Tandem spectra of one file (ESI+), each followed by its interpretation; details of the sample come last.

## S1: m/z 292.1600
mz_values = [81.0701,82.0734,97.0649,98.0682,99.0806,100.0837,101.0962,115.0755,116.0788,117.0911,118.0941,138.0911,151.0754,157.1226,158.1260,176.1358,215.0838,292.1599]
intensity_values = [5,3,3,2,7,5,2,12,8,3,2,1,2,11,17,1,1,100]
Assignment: Fragments with one fitting formula: 81.0701 C6H9+. Elutes at 443 s.

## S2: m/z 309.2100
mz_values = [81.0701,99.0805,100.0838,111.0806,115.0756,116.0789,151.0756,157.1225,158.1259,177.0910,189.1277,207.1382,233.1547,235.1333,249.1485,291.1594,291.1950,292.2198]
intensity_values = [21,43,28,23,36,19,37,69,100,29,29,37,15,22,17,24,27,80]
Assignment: Fragments with one fitting formula: 99.0805 C6H11O+, 81.0701 C6H9+. Elutes at 445 s.

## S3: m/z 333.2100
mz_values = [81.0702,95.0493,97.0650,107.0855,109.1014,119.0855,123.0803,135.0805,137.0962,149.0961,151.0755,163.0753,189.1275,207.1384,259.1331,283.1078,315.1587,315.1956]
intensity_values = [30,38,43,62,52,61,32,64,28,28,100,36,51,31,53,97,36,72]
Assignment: Fragments with one fitting formula: 123.0803 C8H11O+, 119.0855 C9H11+, 109.1014 C8H13+, 107.0855 C8H11+, 97.0650 C6H9O+, 95.0493 C6H7O+, 81.0702 C6H9+. Elutes at 447 s.

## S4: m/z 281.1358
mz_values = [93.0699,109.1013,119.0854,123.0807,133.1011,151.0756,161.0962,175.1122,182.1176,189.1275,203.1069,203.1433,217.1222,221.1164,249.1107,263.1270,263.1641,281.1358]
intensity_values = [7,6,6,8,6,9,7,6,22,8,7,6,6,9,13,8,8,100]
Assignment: Losses from the precursor: CH4O to 249.1107. Fragments with one fitting formula: 123.0807 C8H11O+, 119.0854 C9H11+, 109.1013 C8H13+, 93.0699 C7H9+. Elutes at 450 s.

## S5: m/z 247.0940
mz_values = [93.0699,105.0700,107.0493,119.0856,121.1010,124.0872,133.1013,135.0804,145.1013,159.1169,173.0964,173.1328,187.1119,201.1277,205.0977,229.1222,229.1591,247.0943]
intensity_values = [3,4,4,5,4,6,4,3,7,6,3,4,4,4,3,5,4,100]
label = ["C7H9+","C8H9+","C7H7O+","C9H11+","C9H13+","","C10H13+","C9H11O+","C11H13+","","C12H13O+ loss of H3NaO3","","","","","","","precursor"]
Assignment: Ion C12H16NaO4+, likely [M+Na]+ of C12H16O4; structure open. Elutes at 451 s.

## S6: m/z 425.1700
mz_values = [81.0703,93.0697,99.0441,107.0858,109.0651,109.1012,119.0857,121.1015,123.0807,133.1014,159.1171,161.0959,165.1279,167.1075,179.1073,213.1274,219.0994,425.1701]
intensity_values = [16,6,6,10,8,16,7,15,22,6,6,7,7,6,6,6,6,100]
label = ["C6H9+","C7H9+","C5H7O2+","C8H11+","C7H9O+","C8H13+","C9H11+","C9H13+","C8H11O+","C10H13+","C12H15+","C11H13O+","C11H17O+","C10H15O2+","C11H15O2+","C15H17O+","C11H16NaO3+","precursor"]
Assignment: Ion formula probably C21H26N2NaO6+. This ion alone may not settle the call. Elutes at 457 s.

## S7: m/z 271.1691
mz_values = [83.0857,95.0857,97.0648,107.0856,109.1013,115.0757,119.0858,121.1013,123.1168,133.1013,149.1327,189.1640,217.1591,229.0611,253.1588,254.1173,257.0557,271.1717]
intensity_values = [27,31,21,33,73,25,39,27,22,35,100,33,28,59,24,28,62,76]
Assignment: Losses from the precursor: H2O to 253.1588. Fragments with one fitting formula: 149.1327 C11H17+, 133.1013 C10H13+, 123.1168 C9H15+, 121.1013 C9H13+, 119.0858 C9H11+, 115.0757 C6H11O2+, 109.1013 C8H13+, 107.0856 C8H11+, 97.0648 C6H9O+, 95.0857 C7H11+, 83.0857 C6H11+. Elutes at 458 s.

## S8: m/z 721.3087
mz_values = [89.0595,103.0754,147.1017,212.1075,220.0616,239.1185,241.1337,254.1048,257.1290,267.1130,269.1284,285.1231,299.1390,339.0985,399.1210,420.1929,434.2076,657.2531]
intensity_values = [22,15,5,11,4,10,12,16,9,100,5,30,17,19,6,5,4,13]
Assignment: Fragments with one fitting formula: 103.0754 C5H11O2+, 89.0595 C4H9O2+. Commonly read as 89.0595 (polyethylene glycol unit), though other structures fit. Elutes at 472 s.

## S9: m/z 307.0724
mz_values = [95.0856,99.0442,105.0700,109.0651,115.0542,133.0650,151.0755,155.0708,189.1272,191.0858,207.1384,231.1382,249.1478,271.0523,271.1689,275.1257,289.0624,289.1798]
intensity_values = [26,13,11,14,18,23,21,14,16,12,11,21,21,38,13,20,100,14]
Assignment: Losses from the precursor: H2O to 289.0624, 2 H2O to 271.0523. Tentative formulas, best first: C15H16O5P+ (score 0.68, explains 60%); C16H16ClO4+ (score 0.18, explains 64%). Top candidate: [M+H]+ of C15H15O5P. Under C15H16O5P+: fragments: 289.0624 C15H14O4P+, 271.0523 C15H12O3P+, 151.0755 C9H11O2+, 133.0650 C9H9O+, 115.0542 C9H7+, 109.0651 C7H9O+, 105.0700 C8H9+, 99.0442 C5H7O2+, 95.0856 C7H11+. Elutes at 472 s.

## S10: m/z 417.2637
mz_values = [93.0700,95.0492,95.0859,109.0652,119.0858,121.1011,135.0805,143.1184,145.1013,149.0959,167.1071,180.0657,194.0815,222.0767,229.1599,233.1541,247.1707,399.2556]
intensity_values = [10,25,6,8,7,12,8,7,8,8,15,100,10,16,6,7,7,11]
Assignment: Ion formula probably C25H37O5+. Elutes at 475 s.

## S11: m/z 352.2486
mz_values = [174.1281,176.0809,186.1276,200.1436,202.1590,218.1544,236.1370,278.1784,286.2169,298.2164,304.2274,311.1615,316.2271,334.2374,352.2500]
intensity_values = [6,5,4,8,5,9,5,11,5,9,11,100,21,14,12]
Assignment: Ion C20H34NO4+, likely [M+H]+ of C20H33NO4; structure open. Some main peaks are unassigned, so the spectrum may be mixed. Elutes at 477 s.

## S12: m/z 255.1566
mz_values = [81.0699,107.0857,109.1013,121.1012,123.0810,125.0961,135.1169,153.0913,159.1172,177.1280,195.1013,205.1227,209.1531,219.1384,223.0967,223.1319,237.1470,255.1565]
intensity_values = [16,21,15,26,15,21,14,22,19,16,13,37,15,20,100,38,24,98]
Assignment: Losses from the precursor: H2O to 237.1470. Elutes at 477 s.

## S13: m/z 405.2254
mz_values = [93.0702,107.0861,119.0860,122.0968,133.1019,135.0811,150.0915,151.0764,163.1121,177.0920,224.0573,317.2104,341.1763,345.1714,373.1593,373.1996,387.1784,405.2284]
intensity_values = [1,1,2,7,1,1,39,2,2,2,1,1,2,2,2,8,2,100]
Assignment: Losses from the precursor: CH4O to 373.1996. Fragments with one fitting formula: 150.0915 C9H12NO+, 122.0968 C8H12N+. Elutes at 482 s.

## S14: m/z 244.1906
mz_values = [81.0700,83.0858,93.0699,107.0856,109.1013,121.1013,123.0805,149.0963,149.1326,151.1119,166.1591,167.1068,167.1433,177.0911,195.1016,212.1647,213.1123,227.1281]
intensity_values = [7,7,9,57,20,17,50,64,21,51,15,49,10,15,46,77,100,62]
label = ["C6H9+","C6H11+","C7H9+","C8H11+","C8H13+","C9H13+","C8H11O+","C10H13O+ loss of C3H13NO2","C11H17+ loss of C2H9NO3","C10H15O+ loss of C3H11NO2","C11H20N+ loss of C2H6O3","C10H15O2+ loss of C3H11NO","C11H19O+ loss of C2H7NO2","","","C12H22NO2+ loss of CH4O","",""]
Assignment: Ion formula C13H26NO3+; adduct and structure open. Elutes at 497 s.

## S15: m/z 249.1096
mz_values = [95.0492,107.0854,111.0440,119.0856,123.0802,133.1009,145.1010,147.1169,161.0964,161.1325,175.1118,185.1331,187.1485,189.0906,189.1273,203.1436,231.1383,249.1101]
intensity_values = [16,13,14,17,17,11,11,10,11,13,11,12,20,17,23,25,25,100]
label = ["C6H7O+","C8H11+","C6H7O2+","C9H11+","C8H11O+","C10H13+","C11H13+","C11H15+","C11H13O+ loss of CH5NaO3","","C12H15O+ loss of H3NaO3","","","C12H13O2+ loss of H5NaO2","","","","precursor"]
Assignment: Ion C12H18NaO4+, likely [M+Na]+ of C12H18O4; structure open. This ion alone may not settle the call. Elutes at 498 s.

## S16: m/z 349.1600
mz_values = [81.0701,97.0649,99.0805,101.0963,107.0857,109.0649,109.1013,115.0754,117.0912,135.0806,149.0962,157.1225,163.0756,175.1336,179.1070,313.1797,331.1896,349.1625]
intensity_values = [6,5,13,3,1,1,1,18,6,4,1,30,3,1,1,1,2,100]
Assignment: Fragments with one fitting formula: 157.1225 C9H17O2+, 135.0806 C9H11O+, 117.0912 C6H13O2+, 115.0754 C6H11O2+, 101.0963 C6H13O+, 99.0805 C6H11O+, 97.0649 C6H9O+, 81.0701 C6H9+. Tentative formulas, best first: C14H25N2O8+ (score 0.40, explains 93%). Elutes at 502 s.

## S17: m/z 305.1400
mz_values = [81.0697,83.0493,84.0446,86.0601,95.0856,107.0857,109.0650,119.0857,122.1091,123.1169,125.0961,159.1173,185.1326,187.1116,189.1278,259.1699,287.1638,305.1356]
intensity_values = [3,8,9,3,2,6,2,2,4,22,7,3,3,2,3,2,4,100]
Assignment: Tentative formulas, best first: C18H17N4O+ (score 0.59, explains 88%). Top candidate: [M+H]+ of C18H16N4O. Under C18H17N4O+: main product ions: 119.0857 C9H11+, 109.0650 C7H9O+, 107.0857 C8H11+, 95.0856 C7H11+, 86.0601 C4H8NO+, 84.0446 C4H6NO+, 83.0493 C5H7O+, 81.0697 C6H9+. Elutes at 503 s.

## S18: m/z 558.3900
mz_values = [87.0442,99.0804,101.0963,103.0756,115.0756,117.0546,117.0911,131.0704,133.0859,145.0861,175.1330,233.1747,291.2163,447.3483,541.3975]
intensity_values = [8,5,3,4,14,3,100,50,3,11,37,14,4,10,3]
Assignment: Fragments with one fitting formula: 145.0861 C7H13O3+, 131.0704 C6H11O3+, 117.0911 C6H13O2+, 115.0756 C6H11O2+, 99.0804 C6H11O+, 87.0442 C4H7O2+. Elutes at 511 s.

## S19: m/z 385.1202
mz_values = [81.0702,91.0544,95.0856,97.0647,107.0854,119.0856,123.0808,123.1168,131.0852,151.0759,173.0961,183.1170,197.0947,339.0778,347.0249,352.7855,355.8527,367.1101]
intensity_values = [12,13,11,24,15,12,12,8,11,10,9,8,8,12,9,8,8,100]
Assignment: Losses from the precursor: H2O to 367.1101, C2H6O to 339.0778. Tentative formulas, best first: C22H22ClO4+ (score 0.55, explains 84%); C26H18NaO2+ (score 0.17, explains 80%). Under C22H22ClO4+: peaks explained: 367.1101 C22H20ClO3+, 339.0778 C20H16ClO3+, 183.1170 C14H15+, 173.0961 C12H13O+, 151.0759 C9H11O2+, 131.0852 C10H11+, 123.1168 C9H15+, 123.0808 C8H11O+, 119.0856 C9H11+, 107.0854 C8H11+, 97.0647 C6H9O+, 95.0856 C7H11+, 91.0544 C7H7+, 81.0702 C6H9+. Elutes at 512 s.

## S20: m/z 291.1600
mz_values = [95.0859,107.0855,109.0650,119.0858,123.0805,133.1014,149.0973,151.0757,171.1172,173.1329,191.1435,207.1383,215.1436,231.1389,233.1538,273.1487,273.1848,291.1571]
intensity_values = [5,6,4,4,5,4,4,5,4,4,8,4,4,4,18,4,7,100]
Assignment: Losses from the precursor: H2O to 273.1487, C2H4O2 to 231.1389. Fragments with one fitting formula: 173.1329 C13H17+, 171.1172 C13H15+, 151.0757 C9H11O2+, 133.1014 C10H13+, 123.0805 C8H11O+, 119.0858 C9H11+, 109.0650 C7H9O+, 107.0855 C8H11+, 95.0859 C7H11+. Elutes at 514 s.

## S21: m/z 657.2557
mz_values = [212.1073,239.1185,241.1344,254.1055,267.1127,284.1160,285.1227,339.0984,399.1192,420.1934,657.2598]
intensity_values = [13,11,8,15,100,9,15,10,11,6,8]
label = ["C14H14NO+","C15H15N2O+","C15H17N2O+","C15H14N2O2+•","C16H15N2O2+","","C16H17N2O3+","C18H15N2O5+","C20H19N2O7+","","precursor"]
Assignment: Ion formula probably C35H37N4O9+. Class: Tetrapyrroles and derivatives. Elutes at 523 s.

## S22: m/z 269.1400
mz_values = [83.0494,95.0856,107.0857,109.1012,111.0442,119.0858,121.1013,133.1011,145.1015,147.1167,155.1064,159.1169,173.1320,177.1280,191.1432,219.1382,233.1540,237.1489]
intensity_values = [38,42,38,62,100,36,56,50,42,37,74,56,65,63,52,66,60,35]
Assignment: Fragments with one fitting formula: 173.1320 C13H17+, 159.1169 C12H15+, 155.1064 C9H15O2+, 147.1167 C11H15+, 145.1015 C11H13+, 133.1011 C10H13+, 121.1013 C9H13+, 119.0858 C9H11+, 111.0442 C6H7O2+, 109.1012 C8H13+, 107.0857 C8H11+, 95.0856 C7H11+, 83.0494 C5H7O+. Elutes at 524 s.

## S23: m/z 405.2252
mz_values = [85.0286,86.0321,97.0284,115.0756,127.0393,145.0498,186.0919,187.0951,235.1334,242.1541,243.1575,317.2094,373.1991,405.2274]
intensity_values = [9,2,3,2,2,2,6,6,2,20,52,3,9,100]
label = ["C4H5O2+","","C5H5O2+","","","","","C7H16NaO4+","C14H19O3+","","C11H24NaO4+","C18H30NaO3+ loss of C3H4O3","C20H30NaO5+ loss of CH4O","precursor"]
Assignment: Ion formula probably C21H34NaO6+. This scan alone may not settle the call. Elutes at 527 s.

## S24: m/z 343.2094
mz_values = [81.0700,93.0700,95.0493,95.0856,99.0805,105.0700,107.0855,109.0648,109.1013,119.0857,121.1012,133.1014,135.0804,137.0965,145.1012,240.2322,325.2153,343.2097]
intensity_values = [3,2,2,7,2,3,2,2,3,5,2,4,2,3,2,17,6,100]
label = ["C6H9+","C7H9+","C6H7O+","C7H11+","C6H11O+","C8H9+","C8H11+","C7H9O+","C8H13+","C9H11+","C9H13+","C10H13+","C9H11O+","C9H13O+","C11H13+","","","precursor"]
Assignment: Ion C16H32NaO6+, likely [M+Na]+ of C16H32O6; structure open. Class: Fatty Acyls. This ion alone may not settle the call. Elutes at 527 s.

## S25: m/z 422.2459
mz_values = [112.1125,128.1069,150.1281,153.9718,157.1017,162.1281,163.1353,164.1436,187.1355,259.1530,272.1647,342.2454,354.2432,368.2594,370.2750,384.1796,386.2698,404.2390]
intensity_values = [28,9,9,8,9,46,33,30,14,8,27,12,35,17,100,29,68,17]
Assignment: Losses from the precursor: HCl to 386.2698. Fragments with one fitting formula: 164.1436 C11H18N+, 162.1281 C11H16N+, 157.1017 C12H13+, 150.1281 C10H16N+, 128.1069 C7H14NO+, 112.1125 C7H14N+. Tentative formulas, best first: C24H37ClNO3+ (score 0.15, explains 80%). Elutes at 527 s.

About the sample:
Source: Pseudo-nitzschia delicatissima
Mass spectrometer: Q-Exactive
Study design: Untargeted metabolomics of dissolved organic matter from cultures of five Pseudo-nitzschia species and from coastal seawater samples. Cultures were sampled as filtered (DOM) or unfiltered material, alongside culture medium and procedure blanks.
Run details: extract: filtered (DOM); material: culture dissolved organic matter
Title: Pseudonitzschia Metabolomes
Repository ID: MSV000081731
